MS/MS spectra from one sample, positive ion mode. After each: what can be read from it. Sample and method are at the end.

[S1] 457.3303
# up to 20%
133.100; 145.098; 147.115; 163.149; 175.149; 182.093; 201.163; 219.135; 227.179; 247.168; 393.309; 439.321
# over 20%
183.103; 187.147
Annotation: Ion formula C29H45O4+; adduct and structure open. Retention 319 s.

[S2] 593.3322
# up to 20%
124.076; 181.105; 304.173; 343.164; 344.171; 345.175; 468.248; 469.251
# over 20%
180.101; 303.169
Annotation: [M+H]+ of C33H44N4O6; best candidate, uncertain: Urobilinogen, CCC1=C(C)C(Cc2[nH]c(Cc3[nH]c(CC4NC(=O)C(C)=C4CC)c(C)c3CCC(=O)O)c(CCC(=O)O)c2C)NC1=O. Class: Tetrapyrroles and derivatives. Retention 316 s.
Assigned peaks: 124.076 C7H10NO+; 180.101 C10H14NO2+; 303.169 C17H23N2O3+; 343.164 C19H23N2O4+; 468.248 C26H34N3O5+
Possible structures for C33H44N4O6 [M+H]+ (probability): Urobilinogen, CCC1=C(C)C(Cc2[nH]c(Cc3[nH]c(CC4NC(=O)C(C)=C4CC)c(C)c3CCC(=O)O)c(CCC(=O)O)c2C)NC1=O (69%); CCC1=C(C)C(Cc2[nH]c(Cc3[nH]c(CC4NC(=O)C(CC)=C4C)c(C)c3CCC(=O)O)c(CCC(=O)O)c2C)NC1=O (6%); something else (25%)

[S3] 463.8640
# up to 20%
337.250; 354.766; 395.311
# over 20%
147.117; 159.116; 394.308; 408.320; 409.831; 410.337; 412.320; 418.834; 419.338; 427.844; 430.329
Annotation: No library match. Formula: undetermined. Losses from the precursor: 2 H2O to 427.844, 3 H2O to 409.831. Low-mass fragments fit 159.116 C12H15+, 147.117 C11H15+. Retention 309 s.

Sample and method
Source: Mus musculus
Instrument: impact
Run details: extract: methanol-water (1:1); health: healthy; method: C18 RP-UHPLC, Bruker Maxis Impact, positive ESI; material: caecum tissue
Dataset: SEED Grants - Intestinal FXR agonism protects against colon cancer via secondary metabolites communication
Keywords: SEED Grants, Mouse, GNPS, Metabolomics
